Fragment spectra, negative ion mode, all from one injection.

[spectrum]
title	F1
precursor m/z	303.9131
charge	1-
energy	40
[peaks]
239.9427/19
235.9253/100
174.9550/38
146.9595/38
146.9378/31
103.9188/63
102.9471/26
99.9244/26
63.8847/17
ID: Reads as inorganic or metal-containing ion. Retention 4.6 min.

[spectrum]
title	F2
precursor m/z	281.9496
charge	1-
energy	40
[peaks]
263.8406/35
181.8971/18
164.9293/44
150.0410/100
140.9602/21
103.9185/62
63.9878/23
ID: Reads as inorganic or metal-containing ion. The spectrum may be mixed. Retention 4.6 min.

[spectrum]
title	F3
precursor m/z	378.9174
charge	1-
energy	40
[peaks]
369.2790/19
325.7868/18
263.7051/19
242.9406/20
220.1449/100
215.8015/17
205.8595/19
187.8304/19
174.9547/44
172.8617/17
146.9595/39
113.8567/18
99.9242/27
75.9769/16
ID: Reads as inorganic or metal-containing ion. The spectrum may be mixed. Retention 4.6 min.

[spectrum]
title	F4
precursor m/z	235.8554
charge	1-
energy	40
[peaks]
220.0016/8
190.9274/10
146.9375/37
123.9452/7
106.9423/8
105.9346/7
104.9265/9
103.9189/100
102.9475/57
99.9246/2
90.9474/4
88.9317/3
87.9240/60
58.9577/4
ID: Reads as inorganic or metal-containing ion. The spectrum may be mixed. Retention 4.6 min.

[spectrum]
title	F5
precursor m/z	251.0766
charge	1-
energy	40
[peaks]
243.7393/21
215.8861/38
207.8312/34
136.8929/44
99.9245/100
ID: Reads as inorganic or metal-containing ion. Retention 4.6 min.

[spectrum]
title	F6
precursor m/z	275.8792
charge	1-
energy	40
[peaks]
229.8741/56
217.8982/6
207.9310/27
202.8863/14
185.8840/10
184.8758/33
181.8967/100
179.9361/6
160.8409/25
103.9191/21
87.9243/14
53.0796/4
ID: Reads as inorganic or metal-containing ion. The spectrum may be mixed. Retention 4.6 min.

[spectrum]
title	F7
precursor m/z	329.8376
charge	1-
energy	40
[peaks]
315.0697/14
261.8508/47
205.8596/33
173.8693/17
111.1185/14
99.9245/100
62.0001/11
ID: Reads as inorganic or metal-containing ion. Retention 4.6 min.

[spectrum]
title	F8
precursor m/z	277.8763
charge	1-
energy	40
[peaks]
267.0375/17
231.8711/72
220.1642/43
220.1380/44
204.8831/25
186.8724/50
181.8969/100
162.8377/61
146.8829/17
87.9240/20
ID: Reads as inorganic or metal-containing ion. Retention 4.6 min.

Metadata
Organism: Edwardsiella tarda
MS platform: Agilent 6470A
Time: 5 h
Material: Bacterial cells
Treatment: control (no arginine)
Medium: M9 minimal medium
Strain: ATCC 15947
Sample metadata: sample source: Wild-type
Title: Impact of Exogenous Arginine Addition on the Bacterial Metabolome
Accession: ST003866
